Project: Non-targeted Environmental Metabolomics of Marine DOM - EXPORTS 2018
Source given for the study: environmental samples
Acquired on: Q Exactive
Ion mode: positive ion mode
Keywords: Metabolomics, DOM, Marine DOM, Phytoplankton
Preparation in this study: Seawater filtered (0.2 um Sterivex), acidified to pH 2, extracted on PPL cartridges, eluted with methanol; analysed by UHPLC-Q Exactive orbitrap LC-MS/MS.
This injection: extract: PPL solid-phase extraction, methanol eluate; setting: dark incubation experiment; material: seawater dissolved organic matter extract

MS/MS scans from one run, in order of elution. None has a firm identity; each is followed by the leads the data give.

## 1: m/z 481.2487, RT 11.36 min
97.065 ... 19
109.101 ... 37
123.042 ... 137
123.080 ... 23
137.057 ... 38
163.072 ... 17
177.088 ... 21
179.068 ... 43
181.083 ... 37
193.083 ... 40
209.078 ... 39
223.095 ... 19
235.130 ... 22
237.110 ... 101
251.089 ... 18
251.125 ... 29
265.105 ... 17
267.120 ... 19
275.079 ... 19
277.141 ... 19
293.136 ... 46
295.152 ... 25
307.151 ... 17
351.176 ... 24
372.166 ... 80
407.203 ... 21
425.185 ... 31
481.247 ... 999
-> Losses from the precursor: C4H8 to 425.185. By mass alone: 109.101 C8H13+, 97.065 C6H9O+.

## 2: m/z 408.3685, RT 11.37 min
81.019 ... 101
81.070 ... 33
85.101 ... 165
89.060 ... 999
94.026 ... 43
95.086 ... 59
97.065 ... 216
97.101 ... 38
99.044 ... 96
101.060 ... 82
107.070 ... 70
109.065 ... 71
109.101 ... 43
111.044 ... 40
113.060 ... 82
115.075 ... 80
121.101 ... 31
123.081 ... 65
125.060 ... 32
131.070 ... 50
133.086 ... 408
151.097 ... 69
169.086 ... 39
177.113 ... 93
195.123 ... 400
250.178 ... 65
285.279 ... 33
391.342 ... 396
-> [M+NH4]+ of C22H46O5; a weak lead is 2-[2-[2-(2-tetradecoxyethoxy)ethoxy]ethoxy]ethanol, CCCCCCCCCCCCCCOCCOCCOCCOCCO or something close to it. Class: Organooxygen compounds.
Peaks:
  391.342 = C22H47O5+ (NH3 lost)
  195.123 = C8H19O5+
  151.097 = C6H15O4+
  131.070 = C6H11O3+
  115.075 = C6H11O2+
  113.060 = C6H9O2+
  111.044 = C6H7O2+
  109.101 = C8H13+
  109.065 = C7H9O+
  107.070 = C4H11O3+
  101.060 = C5H9O2+
  99.044 = C5H7O2+
  97.065 = C6H9O+
  95.086 = C7H11+
  85.101 = C6H13+
  81.019 = CH5O4+
Possible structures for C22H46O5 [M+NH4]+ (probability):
  2-[2-[2-(2-tetradecoxyethoxy)ethoxy]ethoxy]ethanol, CCCCCCCCCCCCCCOCCOCCOCCOCCO 0.64
  none of these 0.36

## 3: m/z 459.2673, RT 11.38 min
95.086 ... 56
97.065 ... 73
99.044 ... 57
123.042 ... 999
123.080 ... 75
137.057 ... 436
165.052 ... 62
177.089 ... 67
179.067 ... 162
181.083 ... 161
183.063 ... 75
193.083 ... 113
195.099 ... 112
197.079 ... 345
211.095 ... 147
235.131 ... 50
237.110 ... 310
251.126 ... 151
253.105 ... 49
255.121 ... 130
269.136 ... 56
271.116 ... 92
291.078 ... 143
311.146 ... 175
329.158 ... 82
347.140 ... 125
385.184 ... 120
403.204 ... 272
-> Tentative formulas, best first: C20H40N2NaO8+, score 0.08. Losses from the precursor: C4H8 to 403.204. By mass alone: 99.044 C5H7O2+, 97.065 C6H9O+, 95.086 C7H11+.

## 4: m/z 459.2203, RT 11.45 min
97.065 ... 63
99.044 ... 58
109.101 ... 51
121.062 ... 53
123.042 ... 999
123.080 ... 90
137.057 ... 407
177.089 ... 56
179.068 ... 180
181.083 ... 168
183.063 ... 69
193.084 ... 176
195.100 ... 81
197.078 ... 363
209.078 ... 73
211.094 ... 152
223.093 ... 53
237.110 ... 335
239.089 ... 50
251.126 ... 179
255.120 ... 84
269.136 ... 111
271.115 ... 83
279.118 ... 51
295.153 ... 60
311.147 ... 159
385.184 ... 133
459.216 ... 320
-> Likely magnesium adduct ion: MgC16H38N3O8Cl+.

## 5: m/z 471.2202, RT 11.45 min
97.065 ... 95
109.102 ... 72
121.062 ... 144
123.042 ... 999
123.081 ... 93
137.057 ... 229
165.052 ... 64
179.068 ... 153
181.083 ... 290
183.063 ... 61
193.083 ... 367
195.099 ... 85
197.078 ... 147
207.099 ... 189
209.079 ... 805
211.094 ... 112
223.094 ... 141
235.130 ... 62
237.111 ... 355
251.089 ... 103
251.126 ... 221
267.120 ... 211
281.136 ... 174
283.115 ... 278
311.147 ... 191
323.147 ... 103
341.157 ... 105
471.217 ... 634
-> Tentative formulas, best first: C21H36NaO10+, score 0.33. By mass alone: 109.102 C8H13+, 97.065 C6H9O+.

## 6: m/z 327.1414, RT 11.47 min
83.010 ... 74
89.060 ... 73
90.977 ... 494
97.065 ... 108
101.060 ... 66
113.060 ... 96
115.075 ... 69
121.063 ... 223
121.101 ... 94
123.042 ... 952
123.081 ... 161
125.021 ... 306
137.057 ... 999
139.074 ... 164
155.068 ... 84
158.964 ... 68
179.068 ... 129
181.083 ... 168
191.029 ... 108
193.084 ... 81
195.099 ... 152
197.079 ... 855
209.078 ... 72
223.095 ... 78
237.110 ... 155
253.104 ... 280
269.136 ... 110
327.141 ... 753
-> C14H24NaO7+; most likely C14H24O7 as [M+Na]+. No structure assigned.
Peaks:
  327.141 = precursor
  269.136 = C12H22NaO5+ (C2H2O2 lost)
  253.104 = C11H18NaO5+ (C3H6O2 lost)
  237.110 = C11H18NaO4+ (C3H6O3 lost)
  223.095 = C10H16NaO4+
  209.078 = C9H14NaO4+
  197.079 = C8H14NaO4+
  195.099 = C9H16NaO3+
  193.084 = C9H14NaO3+
  181.083 = C8H14NaO3+
  179.068 = C8H12NaO3+
  155.068 = C6H12NaO3+
  139.074 = C6H12NaO2+
  137.057 = C6H10NaO2+
  125.021 = C4H6NaO3+
  123.042 = C5H8NaO2+
  121.101 = C9H13+
  121.063 = C6H10NaO+
  115.075 = C6H11O2+
  113.060 = C6H9O2+
  101.060 = C5H9O2+
  97.065 = C6H9O+
  89.060 = C4H9O2+
  83.010 = C2H4NaO2+

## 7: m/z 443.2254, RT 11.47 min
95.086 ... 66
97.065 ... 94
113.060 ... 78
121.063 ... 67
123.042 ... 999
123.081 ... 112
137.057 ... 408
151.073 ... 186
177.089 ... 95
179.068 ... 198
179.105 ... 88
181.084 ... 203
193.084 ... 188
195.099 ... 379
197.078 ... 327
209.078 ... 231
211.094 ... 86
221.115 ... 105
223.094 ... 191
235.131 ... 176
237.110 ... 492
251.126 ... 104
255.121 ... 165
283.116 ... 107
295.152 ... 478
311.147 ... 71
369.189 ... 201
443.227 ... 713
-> Ion formula probably C20H36NaO9+. This scan alone may not settle the call.
Peaks:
  443.227 = precursor
  369.189 = C17H30NaO7+ (C3H6O2 lost)
  311.147 = C14H24NaO6+
  295.152 = C14H24NaO5+
  283.116 = C12H20NaO6+
  255.121 = C11H20NaO5+
  251.126 = C12H20NaO4+
  237.110 = C11H18NaO4+
  235.131 = C12H20NaO3+
  223.094 = C10H16NaO4+
  221.115 = C11H18NaO3+
  211.094 = C9H16NaO4+
  209.078 = C9H14NaO4+
  197.078 = C8H14NaO4+
  195.099 = C9H16NaO3+
  193.084 = C9H14NaO3+
  181.084 = C8H14NaO3+
  179.068 = C8H12NaO3+
  177.089 = C9H14NaO2+
  151.073 = C7H12NaO2+
  137.057 = C6H10NaO2+
  123.042 = C5H8NaO2+
  121.063 = C6H10NaO+
  113.060 = C6H9O2+
  97.065 = C6H9O+
  95.086 = C7H11+

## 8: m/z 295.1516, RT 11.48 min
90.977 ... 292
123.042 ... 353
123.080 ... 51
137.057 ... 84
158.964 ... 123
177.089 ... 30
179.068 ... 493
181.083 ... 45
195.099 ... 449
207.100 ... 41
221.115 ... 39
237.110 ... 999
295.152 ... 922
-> Ion formula probably C14H24NaO5+.
Peaks:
  295.152 = precursor
  237.110 = C11H18NaO4+ (C3H6O lost)
  207.100 = C10H16NaO3+ (C4H8O2 lost)
  195.099 = C9H16NaO3+
  181.083 = C8H14NaO3+
  179.068 = C8H12NaO3+
  137.057 = C6H10NaO2+
  123.042 = C5H8NaO2+

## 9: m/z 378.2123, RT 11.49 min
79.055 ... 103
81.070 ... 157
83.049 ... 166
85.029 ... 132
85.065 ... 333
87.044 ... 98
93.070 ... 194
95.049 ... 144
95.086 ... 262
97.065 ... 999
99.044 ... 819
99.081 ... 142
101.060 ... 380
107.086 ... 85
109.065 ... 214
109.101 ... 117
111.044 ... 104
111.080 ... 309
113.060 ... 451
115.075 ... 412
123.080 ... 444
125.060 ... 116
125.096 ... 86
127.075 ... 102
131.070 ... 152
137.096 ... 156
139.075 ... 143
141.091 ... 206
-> Ion formula probably C17H32NO8+.
Peaks:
  141.091 = C8H13O2+
  139.075 = C8H11O2+
  137.096 = C9H13O+
  131.070 = C6H11O3+
  127.075 = C7H11O2+
  125.096 = C8H13O+
  125.060 = C7H9O2+
  115.075 = C6H11O2+
  113.060 = C6H9O2+
  111.080 = C7H11O+
  111.044 = C6H7O2+
  109.101 = C8H13+
  109.065 = C7H9O+
  107.086 = C8H11+
  101.060 = C5H9O2+
  99.081 = C6H11O+
  99.044 = C5H7O2+
  97.065 = C6H9O+
  95.086 = C7H11+
  95.049 = C6H7O+
  93.070 = C7H9+
  87.044 = C4H7O2+
  85.065 = C5H9O+
  85.029 = C4H5O2+
  83.049 = C5H7O+
  81.070 = C6H9+
  79.055 = C6H7+

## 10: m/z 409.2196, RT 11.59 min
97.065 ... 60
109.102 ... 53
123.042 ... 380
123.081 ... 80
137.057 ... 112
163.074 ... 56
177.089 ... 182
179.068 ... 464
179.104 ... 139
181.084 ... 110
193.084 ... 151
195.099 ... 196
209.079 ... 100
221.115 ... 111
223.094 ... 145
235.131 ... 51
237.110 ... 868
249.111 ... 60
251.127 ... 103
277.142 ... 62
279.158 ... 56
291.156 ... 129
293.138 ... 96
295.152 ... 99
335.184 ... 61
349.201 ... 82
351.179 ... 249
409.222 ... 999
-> Tentative formulas, best first: C20H34NaO7+, score 0.22. By mass alone: 109.102 C8H13+, 97.065 C6H9O+.

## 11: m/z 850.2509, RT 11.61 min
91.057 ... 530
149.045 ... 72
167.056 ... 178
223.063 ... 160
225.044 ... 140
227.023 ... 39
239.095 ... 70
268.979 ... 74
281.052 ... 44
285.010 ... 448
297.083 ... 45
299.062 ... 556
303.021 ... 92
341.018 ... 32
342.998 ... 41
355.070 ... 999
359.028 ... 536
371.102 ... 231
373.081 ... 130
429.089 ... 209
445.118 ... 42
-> Reads as siloxane background ion.

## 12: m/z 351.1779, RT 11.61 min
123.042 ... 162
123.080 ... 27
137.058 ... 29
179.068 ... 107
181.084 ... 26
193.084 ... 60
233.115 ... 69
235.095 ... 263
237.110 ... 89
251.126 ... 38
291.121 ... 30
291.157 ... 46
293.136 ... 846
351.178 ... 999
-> C17H28NaO6+; most likely C17H28O6 as [M+Na]+. No structure assigned.
Peaks:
  351.178 = precursor
  293.136 = C14H22NaO5+ (C3H6O lost)
  291.157 = C15H24NaO4+ (C2H4O2 lost)
  251.126 = C12H20NaO4+
  237.110 = C11H18NaO4+
  235.095 = C11H16NaO4+
  233.115 = C12H18NaO3+
  193.084 = C9H14NaO3+
  179.068 = C8H12NaO3+
  123.042 = C5H8NaO2+

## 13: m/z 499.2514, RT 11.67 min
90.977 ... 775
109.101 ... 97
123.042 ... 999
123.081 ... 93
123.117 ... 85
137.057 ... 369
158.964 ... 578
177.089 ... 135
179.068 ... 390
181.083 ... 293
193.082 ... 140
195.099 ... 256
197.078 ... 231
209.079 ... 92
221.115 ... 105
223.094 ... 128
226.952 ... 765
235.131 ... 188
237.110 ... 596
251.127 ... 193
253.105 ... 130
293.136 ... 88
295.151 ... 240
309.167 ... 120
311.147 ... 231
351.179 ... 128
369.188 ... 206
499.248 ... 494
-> Ion formula probably C23H40NaO10+.
Peaks:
  499.248 = precursor
  369.188 = C17H30NaO7+
  351.179 = C17H28NaO6+
  311.147 = C14H24NaO6+
  309.167 = C15H26NaO5+
  295.151 = C14H24NaO5+
  293.136 = C14H22NaO5+
  253.105 = C11H18NaO5+
  237.110 = C11H18NaO4+
  235.131 = C12H20NaO3+
  223.094 = C10H16NaO4+
  221.115 = C11H18NaO3+
  209.079 = C9H14NaO4+
  197.078 = C8H14NaO4+
  195.099 = C9H16NaO3+
  181.083 = C8H14NaO3+
  179.068 = C8H12NaO3+
  177.089 = C9H14NaO2+
  137.057 = C6H10NaO2+
  123.117 = C9H15+
  123.042 = C5H8NaO2+
  109.101 = C8H13+

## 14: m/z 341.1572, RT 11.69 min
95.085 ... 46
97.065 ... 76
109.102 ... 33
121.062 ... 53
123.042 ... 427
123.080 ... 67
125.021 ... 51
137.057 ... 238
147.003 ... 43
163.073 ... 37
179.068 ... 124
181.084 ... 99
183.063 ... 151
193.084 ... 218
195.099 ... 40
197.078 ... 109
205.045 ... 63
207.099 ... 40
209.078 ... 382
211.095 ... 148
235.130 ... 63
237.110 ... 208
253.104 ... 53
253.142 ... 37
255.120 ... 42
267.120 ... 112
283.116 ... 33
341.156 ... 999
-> C15H26NaO7+; most likely C15H26O7 as [M+Na]+. No structure assigned.
Peaks:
  341.156 = precursor
  283.116 = C12H20NaO6+ (C3H6O lost)
  267.120 = C12H20NaO5+ (C3H6O2 lost)
  255.120 = C11H20NaO5+ (C4H6O2 lost)
  253.142 = C12H22NaO4+ (C3H4O3 lost)
  253.104 = C11H18NaO5+ (C4H8O2 lost)
  237.110 = C11H18NaO4+
  235.130 = C12H20NaO3+
  211.095 = C9H16NaO4+
  209.078 = C9H14NaO4+
  207.099 = C10H16NaO3+
  197.078 = C8H14NaO4+
  195.099 = C9H16NaO3+
  193.084 = C9H14NaO3+
  183.063 = C7H12NaO4+
  181.084 = C8H14NaO3+
  179.068 = C8H12NaO3+
  163.073 = C8H12NaO2+
  137.057 = C6H10NaO2+
  125.021 = C4H6NaO3+
  123.042 = C5H8NaO2+
  121.062 = C6H10NaO+
  109.102 = C8H13+
  97.065 = C6H9O+
  95.085 = C7H11+

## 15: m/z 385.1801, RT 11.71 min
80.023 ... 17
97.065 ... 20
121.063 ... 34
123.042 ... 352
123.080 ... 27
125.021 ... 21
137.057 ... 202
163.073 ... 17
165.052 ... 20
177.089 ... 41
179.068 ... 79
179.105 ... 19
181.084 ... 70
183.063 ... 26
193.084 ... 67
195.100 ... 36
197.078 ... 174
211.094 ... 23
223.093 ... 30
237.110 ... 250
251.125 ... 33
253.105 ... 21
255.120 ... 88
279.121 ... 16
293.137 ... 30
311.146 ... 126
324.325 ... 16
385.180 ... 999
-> By mass alone: 97.065 C6H9O+.

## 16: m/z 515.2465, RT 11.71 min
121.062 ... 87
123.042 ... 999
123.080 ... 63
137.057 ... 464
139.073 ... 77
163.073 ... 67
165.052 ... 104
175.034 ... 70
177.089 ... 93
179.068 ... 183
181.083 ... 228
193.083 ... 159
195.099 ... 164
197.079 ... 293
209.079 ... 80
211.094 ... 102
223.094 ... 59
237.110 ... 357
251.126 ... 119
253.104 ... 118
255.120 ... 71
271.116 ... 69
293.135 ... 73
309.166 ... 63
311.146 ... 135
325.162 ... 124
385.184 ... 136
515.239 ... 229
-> C23H40NaO11+; most likely C23H40O11 as [M+Na]+. No structure assigned.
Peaks:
  385.184 = C17H30NaO8+
  325.162 = C15H26NaO6+
  311.146 = C14H24NaO6+
  271.116 = C11H20NaO6+
  255.120 = C11H20NaO5+
  251.126 = C12H20NaO4+
  237.110 = C11H18NaO4+
  223.094 = C10H16NaO4+
  211.094 = C9H16NaO4+
  209.079 = C9H14NaO4+
  197.079 = C8H14NaO4+
  195.099 = C9H16NaO3+
  193.083 = C9H14NaO3+
  181.083 = C8H14NaO3+
  179.068 = C8H12NaO3+
  177.089 = C9H14NaO2+
  165.052 = C7H10NaO3+
  163.073 = C8H12NaO2+
  139.073 = C6H12NaO2+
  137.057 = C6H10NaO2+
  123.042 = C5H8NaO2+
  121.062 = C6H10NaO+

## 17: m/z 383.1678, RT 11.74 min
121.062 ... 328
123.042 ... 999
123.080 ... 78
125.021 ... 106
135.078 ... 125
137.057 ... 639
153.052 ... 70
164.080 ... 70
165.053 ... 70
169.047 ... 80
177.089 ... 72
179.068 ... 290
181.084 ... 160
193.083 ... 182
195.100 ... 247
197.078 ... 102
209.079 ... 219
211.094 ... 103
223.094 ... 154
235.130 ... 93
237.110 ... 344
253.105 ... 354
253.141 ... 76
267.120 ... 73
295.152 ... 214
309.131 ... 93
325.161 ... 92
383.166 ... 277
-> C17H28NaO8+; most likely C17H28O8 as [M+Na]+. No structure assigned.
Peaks:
  383.166 = precursor
  309.131 = C14H22NaO6+ (C3H6O2 lost)
  295.152 = C14H24NaO5+ (C3H4O3 lost)
  267.120 = C12H20NaO5+
  253.141 = C12H22NaO4+
  253.105 = C11H18NaO5+
  237.110 = C11H18NaO4+
  235.130 = C12H20NaO3+
  223.094 = C10H16NaO4+
  211.094 = C9H16NaO4+
  209.079 = C9H14NaO4+
  197.078 = C8H14NaO4+
  195.100 = C9H16NaO3+
  193.083 = C9H14NaO3+
  181.084 = C8H14NaO3+
  179.068 = C8H12NaO3+
  177.089 = C9H14NaO2+
  169.047 = C6H10NaO4+
  165.053 = C7H10NaO3+
  153.052 = C6H10NaO3+
  137.057 = C6H10NaO2+
  135.078 = C7H12NaO+
  125.021 = C4H6NaO3+
  123.042 = C5H8NaO2+
  121.062 = C6H10NaO+

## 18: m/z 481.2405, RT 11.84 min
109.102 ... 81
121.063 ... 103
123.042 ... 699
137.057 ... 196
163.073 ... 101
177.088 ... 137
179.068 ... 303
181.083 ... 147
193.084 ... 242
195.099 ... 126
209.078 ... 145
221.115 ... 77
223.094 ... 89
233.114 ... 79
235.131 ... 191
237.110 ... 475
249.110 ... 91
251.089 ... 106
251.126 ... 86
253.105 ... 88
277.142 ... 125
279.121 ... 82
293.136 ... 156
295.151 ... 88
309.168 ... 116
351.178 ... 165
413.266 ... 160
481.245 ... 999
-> Tentative formulas, best first: C23H38NaO9+, score 0.22. By mass alone: 109.102 C8H13+.

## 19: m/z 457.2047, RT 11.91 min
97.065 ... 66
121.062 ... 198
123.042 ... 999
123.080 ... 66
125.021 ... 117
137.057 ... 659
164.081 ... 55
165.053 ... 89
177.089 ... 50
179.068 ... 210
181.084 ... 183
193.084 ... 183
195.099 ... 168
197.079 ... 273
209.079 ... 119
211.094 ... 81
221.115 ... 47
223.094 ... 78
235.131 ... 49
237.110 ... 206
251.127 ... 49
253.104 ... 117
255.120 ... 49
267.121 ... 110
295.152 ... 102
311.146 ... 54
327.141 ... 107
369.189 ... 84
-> C20H34NaO10+; most likely C20H34O10 as [M+Na]+. No structure assigned.
Peaks:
  369.189 = C17H30NaO7+ (C3H4O3 lost)
  327.141 = C14H24NaO7+
  311.146 = C14H24NaO6+
  295.152 = C14H24NaO5+
  267.121 = C12H20NaO5+
  255.120 = C11H20NaO5+
  253.104 = C11H18NaO5+
  237.110 = C11H18NaO4+
  235.131 = C12H20NaO3+
  223.094 = C10H16NaO4+
  221.115 = C11H18NaO3+
  211.094 = C9H16NaO4+
  209.079 = C9H14NaO4+
  197.079 = C8H14NaO4+
  195.099 = C9H16NaO3+
  193.084 = C9H14NaO3+
  181.084 = C8H14NaO3+
  179.068 = C8H12NaO3+
  177.089 = C9H14NaO2+
  165.053 = C7H10NaO3+
  137.057 = C6H10NaO2+
  125.021 = C4H6NaO3+
  123.042 = C5H8NaO2+
  121.062 = C6H10NaO+
  97.065 = C6H9O+
